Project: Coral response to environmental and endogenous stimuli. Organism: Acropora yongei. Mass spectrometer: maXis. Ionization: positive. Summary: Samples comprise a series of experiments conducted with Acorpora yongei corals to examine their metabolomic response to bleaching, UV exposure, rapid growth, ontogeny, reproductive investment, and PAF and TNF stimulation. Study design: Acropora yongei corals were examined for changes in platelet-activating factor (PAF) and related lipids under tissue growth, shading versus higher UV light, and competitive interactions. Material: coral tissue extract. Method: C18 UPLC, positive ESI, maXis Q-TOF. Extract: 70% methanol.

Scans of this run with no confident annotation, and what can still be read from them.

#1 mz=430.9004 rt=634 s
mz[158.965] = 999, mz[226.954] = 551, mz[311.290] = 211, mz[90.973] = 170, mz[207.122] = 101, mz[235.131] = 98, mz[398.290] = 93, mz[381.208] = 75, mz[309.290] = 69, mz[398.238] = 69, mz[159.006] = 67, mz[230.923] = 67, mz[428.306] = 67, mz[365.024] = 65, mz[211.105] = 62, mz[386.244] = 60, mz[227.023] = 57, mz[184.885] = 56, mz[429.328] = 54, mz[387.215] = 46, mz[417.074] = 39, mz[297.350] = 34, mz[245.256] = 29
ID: Likely inorganic or metal-containing ion. This scan alone may not settle the call.

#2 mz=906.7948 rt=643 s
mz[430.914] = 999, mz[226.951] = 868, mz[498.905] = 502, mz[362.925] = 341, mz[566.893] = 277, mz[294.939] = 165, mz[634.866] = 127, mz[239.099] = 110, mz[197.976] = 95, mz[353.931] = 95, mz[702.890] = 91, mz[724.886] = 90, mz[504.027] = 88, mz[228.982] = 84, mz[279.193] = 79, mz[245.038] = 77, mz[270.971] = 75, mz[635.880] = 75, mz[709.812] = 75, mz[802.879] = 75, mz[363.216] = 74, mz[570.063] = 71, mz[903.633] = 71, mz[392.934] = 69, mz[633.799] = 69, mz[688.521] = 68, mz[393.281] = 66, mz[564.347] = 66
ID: Probably not a sample metabolite as such: salt cluster ion, C10H15O27S2Na12+. This scan alone may not settle the call.

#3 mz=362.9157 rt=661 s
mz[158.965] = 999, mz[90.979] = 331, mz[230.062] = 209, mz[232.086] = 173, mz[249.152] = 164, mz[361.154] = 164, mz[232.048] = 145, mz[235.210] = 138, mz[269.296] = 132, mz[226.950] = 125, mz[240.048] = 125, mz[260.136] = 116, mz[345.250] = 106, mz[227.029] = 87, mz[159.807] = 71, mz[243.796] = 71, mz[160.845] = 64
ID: Likely inorganic or metal-containing ion. This scan alone may not settle the call.

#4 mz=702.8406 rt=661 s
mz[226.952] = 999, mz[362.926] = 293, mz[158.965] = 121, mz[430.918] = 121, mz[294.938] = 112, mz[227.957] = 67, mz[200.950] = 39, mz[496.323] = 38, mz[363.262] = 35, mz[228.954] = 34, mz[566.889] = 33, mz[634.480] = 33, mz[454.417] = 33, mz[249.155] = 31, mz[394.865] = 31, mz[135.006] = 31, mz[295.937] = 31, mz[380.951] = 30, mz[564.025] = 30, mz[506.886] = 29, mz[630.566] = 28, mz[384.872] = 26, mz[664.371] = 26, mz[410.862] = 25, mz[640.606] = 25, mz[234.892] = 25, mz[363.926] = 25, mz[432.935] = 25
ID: Probably not a sample metabolite as such: salt cluster ion, C7H9N2O21Na9K+.

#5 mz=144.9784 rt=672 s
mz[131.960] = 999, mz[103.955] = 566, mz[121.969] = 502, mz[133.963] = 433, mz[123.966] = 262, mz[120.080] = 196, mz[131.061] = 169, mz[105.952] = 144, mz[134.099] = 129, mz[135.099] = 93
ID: Likely inorganic or metal-containing ion.

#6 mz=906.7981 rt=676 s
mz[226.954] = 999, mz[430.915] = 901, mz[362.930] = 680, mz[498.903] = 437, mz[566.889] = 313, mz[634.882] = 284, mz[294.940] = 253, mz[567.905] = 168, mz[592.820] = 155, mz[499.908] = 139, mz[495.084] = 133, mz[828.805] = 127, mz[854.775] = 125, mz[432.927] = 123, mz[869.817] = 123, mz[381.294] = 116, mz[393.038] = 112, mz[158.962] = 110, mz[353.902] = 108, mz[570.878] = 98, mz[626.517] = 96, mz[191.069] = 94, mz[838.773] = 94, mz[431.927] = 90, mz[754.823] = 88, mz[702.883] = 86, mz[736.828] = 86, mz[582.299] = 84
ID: Probably not a sample metabolite as such: salt cluster ion, C10H15O27S2Na12+.

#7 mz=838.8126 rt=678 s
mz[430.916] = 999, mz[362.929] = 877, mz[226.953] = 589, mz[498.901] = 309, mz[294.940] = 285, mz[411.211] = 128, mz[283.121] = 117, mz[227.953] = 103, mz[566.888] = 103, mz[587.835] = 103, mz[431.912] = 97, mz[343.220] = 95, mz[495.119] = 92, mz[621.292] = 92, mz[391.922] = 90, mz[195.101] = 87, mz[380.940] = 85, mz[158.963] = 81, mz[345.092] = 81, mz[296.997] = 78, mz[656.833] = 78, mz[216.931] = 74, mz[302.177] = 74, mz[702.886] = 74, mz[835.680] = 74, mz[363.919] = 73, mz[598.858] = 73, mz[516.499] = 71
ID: Probably not a sample metabolite as such: salt cluster ion, C9H11N2O25Na11K+. This scan alone may not settle the call.

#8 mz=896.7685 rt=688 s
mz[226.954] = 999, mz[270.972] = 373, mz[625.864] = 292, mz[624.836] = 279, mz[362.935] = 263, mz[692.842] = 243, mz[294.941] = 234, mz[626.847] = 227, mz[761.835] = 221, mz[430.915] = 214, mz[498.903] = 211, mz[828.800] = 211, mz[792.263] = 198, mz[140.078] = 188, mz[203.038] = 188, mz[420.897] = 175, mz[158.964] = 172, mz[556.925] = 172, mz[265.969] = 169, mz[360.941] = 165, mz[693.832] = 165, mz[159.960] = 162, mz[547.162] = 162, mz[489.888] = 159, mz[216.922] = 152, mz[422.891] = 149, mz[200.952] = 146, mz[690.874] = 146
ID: Best ion formula, uncertain: C57H102NO6+. Some main peaks are unassigned, so the spectrum may be mixed.

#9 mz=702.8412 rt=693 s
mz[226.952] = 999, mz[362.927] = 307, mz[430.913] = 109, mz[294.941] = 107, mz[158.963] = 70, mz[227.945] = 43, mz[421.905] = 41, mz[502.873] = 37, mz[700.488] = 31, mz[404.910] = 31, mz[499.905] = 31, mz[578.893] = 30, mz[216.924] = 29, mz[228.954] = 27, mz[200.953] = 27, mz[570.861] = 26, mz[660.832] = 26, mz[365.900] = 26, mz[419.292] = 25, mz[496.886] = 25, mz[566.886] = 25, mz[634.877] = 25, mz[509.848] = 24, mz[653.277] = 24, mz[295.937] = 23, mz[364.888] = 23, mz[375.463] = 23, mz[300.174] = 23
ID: Probably not a sample metabolite as such: salt cluster ion, C7H9N2O21Na9K+.

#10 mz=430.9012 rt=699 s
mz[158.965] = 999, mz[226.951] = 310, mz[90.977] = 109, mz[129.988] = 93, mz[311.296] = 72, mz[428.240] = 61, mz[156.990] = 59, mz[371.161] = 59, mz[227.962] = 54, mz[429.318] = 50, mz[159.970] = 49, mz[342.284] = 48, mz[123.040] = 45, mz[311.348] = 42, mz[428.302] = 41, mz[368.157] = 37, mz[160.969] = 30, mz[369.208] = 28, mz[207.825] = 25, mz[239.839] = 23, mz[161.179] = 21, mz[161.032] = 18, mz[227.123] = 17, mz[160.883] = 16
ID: Likely inorganic or metal-containing ion.

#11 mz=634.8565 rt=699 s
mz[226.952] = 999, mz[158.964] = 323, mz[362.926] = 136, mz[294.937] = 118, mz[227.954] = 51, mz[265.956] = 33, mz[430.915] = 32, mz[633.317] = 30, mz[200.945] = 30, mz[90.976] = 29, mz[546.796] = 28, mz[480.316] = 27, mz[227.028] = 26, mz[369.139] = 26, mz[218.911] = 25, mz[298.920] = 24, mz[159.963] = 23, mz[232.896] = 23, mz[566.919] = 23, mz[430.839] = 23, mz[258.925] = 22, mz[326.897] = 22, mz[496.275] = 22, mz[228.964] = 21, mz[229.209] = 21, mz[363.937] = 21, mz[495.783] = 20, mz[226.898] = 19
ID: Likely inorganic or metal-containing ion.

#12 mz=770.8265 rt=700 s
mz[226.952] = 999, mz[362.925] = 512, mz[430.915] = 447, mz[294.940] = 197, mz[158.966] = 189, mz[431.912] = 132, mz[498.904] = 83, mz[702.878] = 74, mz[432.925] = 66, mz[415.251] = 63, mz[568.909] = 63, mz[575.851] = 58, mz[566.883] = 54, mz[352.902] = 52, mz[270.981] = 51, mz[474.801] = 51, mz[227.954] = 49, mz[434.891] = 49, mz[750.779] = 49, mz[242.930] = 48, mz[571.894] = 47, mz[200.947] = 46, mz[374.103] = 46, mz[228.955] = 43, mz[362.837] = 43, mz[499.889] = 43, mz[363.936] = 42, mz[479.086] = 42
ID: Probably not a sample metabolite as such: salt cluster ion, C8H13O23S2Na10+.

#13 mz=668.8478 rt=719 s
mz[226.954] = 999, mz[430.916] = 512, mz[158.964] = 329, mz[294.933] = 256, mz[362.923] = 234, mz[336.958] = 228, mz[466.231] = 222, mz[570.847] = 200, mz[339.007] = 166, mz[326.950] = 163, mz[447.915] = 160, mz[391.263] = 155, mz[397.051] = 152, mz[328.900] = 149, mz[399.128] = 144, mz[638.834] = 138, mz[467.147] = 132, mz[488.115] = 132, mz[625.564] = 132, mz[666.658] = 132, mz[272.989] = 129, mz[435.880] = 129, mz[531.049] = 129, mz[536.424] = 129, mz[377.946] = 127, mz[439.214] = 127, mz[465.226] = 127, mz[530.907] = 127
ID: Likely inorganic or metal-containing ion. This scan alone may not settle the call.

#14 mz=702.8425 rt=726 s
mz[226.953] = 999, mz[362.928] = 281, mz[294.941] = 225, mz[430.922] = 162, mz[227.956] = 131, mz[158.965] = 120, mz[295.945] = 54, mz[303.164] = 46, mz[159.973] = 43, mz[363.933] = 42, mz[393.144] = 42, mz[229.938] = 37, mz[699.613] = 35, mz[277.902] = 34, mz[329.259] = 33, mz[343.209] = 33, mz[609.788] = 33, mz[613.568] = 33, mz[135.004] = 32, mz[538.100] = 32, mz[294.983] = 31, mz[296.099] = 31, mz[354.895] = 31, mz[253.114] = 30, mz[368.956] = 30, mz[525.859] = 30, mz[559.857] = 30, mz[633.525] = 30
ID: Probably not a sample metabolite as such: salt cluster ion, C7H9N2O21Na9K+.

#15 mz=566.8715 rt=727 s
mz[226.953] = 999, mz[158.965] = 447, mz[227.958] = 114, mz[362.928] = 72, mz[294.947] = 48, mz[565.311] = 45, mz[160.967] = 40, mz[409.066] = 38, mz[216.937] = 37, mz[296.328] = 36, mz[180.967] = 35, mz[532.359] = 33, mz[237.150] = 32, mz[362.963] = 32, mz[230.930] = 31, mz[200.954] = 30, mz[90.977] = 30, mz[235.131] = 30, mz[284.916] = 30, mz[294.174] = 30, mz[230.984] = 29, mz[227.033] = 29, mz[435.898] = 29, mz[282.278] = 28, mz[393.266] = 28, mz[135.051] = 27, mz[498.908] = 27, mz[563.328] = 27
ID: Likely inorganic or metal-containing ion.

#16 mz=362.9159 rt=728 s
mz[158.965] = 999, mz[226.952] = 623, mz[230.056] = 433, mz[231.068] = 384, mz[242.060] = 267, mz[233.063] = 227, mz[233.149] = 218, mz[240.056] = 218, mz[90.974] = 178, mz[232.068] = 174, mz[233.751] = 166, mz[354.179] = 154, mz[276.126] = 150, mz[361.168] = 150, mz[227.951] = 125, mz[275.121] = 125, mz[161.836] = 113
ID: Likely inorganic or metal-containing ion. This scan alone may not settle the call.

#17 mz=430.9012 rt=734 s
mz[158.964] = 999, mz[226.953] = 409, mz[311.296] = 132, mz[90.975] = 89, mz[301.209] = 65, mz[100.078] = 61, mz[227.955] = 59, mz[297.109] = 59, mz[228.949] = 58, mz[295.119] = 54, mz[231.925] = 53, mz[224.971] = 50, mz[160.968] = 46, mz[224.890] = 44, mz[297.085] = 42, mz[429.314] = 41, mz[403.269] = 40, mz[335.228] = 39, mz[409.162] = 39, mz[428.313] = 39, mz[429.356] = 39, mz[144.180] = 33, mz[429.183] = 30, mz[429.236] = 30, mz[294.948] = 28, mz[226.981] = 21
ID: Likely inorganic or metal-containing ion.

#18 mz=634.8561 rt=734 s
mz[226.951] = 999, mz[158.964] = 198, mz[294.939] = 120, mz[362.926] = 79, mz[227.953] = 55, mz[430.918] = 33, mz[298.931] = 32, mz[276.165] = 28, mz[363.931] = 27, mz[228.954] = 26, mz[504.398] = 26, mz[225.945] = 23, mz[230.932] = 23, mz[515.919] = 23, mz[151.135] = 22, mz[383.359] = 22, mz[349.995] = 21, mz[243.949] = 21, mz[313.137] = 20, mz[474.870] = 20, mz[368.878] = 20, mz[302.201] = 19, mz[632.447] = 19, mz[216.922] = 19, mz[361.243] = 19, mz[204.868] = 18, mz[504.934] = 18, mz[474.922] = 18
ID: Likely inorganic or metal-containing ion.

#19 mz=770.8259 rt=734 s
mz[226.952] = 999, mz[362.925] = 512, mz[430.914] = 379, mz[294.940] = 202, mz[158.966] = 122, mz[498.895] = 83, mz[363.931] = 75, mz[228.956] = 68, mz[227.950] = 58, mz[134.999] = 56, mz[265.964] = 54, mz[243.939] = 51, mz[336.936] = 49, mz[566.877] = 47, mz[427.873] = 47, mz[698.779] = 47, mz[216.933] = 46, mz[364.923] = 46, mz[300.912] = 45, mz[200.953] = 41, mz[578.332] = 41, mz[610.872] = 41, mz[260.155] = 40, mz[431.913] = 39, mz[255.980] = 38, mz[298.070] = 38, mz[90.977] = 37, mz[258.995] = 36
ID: Probably not a sample metabolite as such: salt cluster ion, C8H13O23S2Na10+.
